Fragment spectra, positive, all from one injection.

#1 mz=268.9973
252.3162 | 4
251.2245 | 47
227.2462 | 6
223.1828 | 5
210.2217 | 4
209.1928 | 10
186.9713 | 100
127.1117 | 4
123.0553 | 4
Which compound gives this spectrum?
Likely salt cluster ion: C6H9O6Na4+. This scan alone may not settle the call. RT = 82.3 min

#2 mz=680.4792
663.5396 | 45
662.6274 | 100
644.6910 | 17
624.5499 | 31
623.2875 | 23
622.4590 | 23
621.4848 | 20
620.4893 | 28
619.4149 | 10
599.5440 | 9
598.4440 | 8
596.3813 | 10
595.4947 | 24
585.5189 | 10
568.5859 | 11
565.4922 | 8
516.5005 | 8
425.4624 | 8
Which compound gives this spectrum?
Best ion formula, uncertain: C42H67NO4P+. This ion alone may not settle the call. Much of the strong signal is not assigned to this ion. RT = 83.3 min

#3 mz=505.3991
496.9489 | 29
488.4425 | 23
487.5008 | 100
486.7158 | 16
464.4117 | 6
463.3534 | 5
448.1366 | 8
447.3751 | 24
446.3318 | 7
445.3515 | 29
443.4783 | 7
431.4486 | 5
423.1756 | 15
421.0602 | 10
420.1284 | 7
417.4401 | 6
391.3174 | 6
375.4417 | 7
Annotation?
Best ion formula, uncertain: C30H53N2O4+. This scan alone may not settle the call. RT = 82.7 min

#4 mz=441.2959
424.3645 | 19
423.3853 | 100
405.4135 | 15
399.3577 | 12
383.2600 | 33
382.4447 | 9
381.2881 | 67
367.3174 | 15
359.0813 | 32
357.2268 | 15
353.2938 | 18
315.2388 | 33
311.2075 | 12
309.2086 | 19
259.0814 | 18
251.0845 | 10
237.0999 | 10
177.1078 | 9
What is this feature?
Best ion formula, uncertain: C26H42NaO4+. This ion alone may not settle the call. RT = 82.6 min

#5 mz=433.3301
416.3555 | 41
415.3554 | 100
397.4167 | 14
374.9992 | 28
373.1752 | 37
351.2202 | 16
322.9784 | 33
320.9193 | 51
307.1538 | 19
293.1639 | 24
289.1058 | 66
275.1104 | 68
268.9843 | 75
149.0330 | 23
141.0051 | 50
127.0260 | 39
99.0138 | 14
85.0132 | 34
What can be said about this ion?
Best ion formula, uncertain: C27H45O4+. This scan alone may not settle the call. Much of the strong signal is not assigned to this ion. RT = 82.8 min

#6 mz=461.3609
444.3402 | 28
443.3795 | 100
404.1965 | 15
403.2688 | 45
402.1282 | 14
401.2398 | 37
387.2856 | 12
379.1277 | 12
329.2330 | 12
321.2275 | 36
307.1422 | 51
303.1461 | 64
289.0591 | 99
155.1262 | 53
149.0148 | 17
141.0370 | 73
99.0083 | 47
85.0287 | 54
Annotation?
Best ion formula, uncertain: C29H49O4+. This scan alone may not settle the call. Much of the strong signal is not assigned to this ion. RT = 82.8 min

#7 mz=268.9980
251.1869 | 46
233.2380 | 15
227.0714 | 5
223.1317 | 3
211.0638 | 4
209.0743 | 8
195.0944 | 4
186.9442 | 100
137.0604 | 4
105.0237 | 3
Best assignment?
Likely salt cluster ion: C6H9O6Na4+. This scan alone may not settle the call. RT = 83.5 min

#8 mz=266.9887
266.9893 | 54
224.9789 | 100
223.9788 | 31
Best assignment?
Likely inorganic or metal-containing ion. RT = 83.2 min

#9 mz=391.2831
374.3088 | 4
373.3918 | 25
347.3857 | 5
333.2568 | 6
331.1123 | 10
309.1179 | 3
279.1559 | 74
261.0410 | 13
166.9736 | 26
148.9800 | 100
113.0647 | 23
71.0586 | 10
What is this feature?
Best ion formula, uncertain: C24H39O4+. Much of the strong signal is not assigned to this ion. RT = 82.2 min

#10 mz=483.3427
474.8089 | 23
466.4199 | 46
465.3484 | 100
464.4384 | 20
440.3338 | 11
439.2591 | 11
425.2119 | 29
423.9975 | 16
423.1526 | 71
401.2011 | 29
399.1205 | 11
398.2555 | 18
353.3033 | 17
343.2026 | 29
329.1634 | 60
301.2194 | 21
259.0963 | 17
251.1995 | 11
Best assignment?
Best ion formula, uncertain: C29H48NaO4+. This scan alone may not settle the call. RT = 82.9 min

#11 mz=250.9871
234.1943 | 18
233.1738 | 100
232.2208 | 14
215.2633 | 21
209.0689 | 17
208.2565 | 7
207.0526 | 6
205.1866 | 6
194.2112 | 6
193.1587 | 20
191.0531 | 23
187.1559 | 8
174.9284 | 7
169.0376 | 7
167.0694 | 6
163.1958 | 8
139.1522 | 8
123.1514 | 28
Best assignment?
Likely inorganic or metal-containing ion. This scan alone may not settle the call. RT = 83.3 min

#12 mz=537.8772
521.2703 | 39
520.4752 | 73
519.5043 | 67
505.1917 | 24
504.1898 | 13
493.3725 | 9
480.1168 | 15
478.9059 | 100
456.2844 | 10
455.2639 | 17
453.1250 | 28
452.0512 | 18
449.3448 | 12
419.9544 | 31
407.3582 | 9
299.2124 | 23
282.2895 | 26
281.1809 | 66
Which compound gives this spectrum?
Likely inorganic or metal-containing ion. This scan alone may not settle the call. RT = 82.8 min

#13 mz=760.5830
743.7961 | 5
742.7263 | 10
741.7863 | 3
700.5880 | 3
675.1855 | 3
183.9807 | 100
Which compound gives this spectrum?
Best ion formula, uncertain: C42H83NO8P+. This scan alone may not settle the call. RT = 82.4 min

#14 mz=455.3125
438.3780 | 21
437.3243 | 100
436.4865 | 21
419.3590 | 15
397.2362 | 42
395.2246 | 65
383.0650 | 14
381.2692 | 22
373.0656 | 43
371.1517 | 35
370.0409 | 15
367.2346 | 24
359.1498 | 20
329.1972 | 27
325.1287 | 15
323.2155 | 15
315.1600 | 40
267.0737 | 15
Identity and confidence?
Best ion formula, uncertain: C27H44NaO4+. This ion alone may not settle the call. RT = 83.4 min

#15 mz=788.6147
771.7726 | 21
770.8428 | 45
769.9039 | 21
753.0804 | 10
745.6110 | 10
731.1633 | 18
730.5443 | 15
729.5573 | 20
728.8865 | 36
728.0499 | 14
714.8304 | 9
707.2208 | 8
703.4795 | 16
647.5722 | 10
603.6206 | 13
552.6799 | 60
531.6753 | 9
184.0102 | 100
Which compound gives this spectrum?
Best ion formula, uncertain: C44H87NO8P+. RT = 83.4 min

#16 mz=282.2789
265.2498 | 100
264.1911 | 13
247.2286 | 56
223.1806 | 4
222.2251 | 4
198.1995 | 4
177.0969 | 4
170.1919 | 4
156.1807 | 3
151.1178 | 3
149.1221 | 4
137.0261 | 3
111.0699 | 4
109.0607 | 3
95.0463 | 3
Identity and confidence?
Composition C18H36NO+; not identified further. This scan alone may not settle the call. RT = 83.0 min

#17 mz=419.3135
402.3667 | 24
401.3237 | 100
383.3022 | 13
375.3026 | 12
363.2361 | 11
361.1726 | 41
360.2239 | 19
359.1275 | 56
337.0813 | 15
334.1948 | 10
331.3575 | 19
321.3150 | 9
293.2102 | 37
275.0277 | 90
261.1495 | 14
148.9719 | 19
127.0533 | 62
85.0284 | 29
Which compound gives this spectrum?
Best ion formula, uncertain: C26H43O4+. This scan alone may not settle the call. Much of the strong signal is not assigned to this ion. RT = 83.0 min

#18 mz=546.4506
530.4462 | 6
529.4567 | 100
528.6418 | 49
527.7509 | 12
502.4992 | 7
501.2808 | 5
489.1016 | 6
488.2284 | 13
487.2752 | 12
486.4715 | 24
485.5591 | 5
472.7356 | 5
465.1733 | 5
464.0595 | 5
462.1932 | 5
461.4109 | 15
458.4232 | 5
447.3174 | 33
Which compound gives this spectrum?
Best ion formula, uncertain: C34H60NO4+. This scan alone may not settle the call. Much of the strong signal is not assigned to this ion. RT = 82.4 min

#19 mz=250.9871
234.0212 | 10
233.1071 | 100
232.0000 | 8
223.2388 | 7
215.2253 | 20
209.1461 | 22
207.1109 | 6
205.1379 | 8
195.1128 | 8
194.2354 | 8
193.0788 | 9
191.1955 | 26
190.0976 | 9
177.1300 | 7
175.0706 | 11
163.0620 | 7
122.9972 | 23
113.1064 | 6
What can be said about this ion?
Likely inorganic or metal-containing ion. This scan alone may not settle the call. RT = 82.2 min

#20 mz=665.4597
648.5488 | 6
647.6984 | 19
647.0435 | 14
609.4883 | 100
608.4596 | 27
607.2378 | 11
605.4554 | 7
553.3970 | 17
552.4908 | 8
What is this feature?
Best ion formula, uncertain: C42H64O4P+. What was isolated is the M+2 isotope of that ion. RT = 83.0 min

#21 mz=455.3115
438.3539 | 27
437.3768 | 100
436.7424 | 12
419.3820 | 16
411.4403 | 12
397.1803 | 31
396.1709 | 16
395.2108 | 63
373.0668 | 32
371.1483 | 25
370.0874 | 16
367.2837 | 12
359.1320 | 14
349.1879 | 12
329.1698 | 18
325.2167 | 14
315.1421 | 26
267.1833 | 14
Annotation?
Best ion formula, uncertain: C27H44NaO4+. This ion alone may not settle the call. RT = 82.3 min

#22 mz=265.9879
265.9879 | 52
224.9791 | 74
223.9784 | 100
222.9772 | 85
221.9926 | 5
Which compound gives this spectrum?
Likely inorganic or metal-containing ion. RT = 82.1 min

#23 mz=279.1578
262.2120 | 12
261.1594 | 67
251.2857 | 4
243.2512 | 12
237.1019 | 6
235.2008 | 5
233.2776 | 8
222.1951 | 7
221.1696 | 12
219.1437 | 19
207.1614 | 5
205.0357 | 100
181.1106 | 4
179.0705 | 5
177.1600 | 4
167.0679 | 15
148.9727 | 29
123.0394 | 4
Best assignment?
Composition C16H23O4+; not identified further. This scan alone may not settle the call. Much of the strong signal is not assigned to this ion. RT = 82.8 min

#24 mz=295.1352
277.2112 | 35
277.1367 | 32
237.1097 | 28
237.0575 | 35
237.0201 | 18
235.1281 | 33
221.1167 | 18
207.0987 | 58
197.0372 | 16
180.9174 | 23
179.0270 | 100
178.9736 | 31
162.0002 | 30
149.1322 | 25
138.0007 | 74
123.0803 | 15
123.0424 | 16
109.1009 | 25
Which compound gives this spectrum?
Low-mass fragments fit 149.1322 C11H17+, 109.1009 C8H13+. Formula: undetermined. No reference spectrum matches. RT = 82.4 min

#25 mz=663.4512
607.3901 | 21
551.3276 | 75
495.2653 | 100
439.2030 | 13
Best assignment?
Tentatively Tris(2,4-di-tert-butylphenyl)phosphate, CC(C)(C)c1ccc(OP(=O)(Oc2ccc(C(C)(C)C)cc2C(C)(C)C)Oc2ccc(C(C)(C)C)cc2C(C)(C)C)c(C(C)(C)C)c1 (C42H63O4P, [M+H]+). Class: Organic phosphoric acids and derivatives. RT = 83.2 min.
Ranked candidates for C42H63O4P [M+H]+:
- Tris(2,4-di-tert-butylphenyl)phosphate, CC(C)(C)c1ccc(OP(=O)(Oc2ccc(C(C)(C)C)cc2C(C)(C)C)Oc2ccc(C(C)(C)C)cc2C(C)(C)C)c(C(C)(C)C)c1 (0.54)
- tris(3,5-ditert-butylphenyl) phosphate, CC(C)(C)c1cc(OP(=O)(Oc2cc(C(C)(C)C)cc(C(C)(C)C)c2)Oc2cc(C(C)(C)C)cc(C(C)(C)C)c2)cc(C(C)(C)C)c1 (0.04)
- other (0.42)
Fragment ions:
- m/z 607.3901 C38H56O4P+ (C4H8 lost)
- m/z 551.3276 C34H48O4P+ (C8H16 lost)
- m/z 495.2653 C30H40O4P+ (C12H24 lost)
- m/z 439.2030 C26H32O4P+

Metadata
Species: Homo sapiens
Mass spectrometer: LTQ Orbitrap Velos
Study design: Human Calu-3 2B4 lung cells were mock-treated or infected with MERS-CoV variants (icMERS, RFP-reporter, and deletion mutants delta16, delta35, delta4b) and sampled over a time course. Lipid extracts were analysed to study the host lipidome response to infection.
Time: 0 hours
Treatment: icMERS-CoV infection
Material: Calu-3 2B4 cells
Method: lipidomics, positive mode
Data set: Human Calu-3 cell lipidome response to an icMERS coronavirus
